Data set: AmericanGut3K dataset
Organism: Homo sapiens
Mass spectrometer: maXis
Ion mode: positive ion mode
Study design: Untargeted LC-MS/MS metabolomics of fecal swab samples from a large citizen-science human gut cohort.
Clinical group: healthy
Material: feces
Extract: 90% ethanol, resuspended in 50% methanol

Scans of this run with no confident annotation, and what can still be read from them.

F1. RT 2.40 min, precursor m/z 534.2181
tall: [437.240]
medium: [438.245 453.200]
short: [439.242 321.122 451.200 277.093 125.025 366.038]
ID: Best ion formula, uncertain: C18H41NNaO13S+. This ion alone may not settle the call.

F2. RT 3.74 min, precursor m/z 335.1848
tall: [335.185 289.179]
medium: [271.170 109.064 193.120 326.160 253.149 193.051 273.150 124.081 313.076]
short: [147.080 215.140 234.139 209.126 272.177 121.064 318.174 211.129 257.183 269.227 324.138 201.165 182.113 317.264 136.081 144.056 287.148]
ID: Ion C19H27O5+, likely [M+H]+ of C19H26O5; structure open.
Assigned peaks: 335.185 = C19H27O5+ precursor; 289.179 = C18H25O3+ (loss of CH2O2); 273.150 = C17H21O3+ (loss of C2H6O2); 271.170 = C18H23O2+ (loss of CH2O2 + H2O); 147.080 = C10H11O+ (loss of C9H16O4); 121.064 = C8H9O+; 109.064 = C7H9O+

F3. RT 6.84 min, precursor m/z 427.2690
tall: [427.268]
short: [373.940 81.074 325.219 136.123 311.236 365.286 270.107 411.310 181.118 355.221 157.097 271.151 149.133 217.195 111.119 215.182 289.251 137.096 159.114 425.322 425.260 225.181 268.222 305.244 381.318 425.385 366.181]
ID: Fragments with one fitting formula: 149.133 C11H17+, 137.096 C9H13O+.

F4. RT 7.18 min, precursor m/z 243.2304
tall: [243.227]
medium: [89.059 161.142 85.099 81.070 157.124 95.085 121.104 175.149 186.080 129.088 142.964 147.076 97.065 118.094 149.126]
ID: Composition C15H31O2+; not identified further. A better scan would help confirm this.

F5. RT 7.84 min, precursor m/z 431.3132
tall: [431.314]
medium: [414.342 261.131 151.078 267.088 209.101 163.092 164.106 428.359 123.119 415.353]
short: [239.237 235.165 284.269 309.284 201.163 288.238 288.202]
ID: Best ion formula, uncertain: C25H44NaO4+. This ion alone may not settle the call.

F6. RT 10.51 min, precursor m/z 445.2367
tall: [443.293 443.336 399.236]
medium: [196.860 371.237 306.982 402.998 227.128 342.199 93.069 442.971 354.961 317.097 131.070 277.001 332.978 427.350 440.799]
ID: Losses from the precursor: C2H2O3 to 371.237. Fragments with one fitting formula: 93.069 C7H9+.
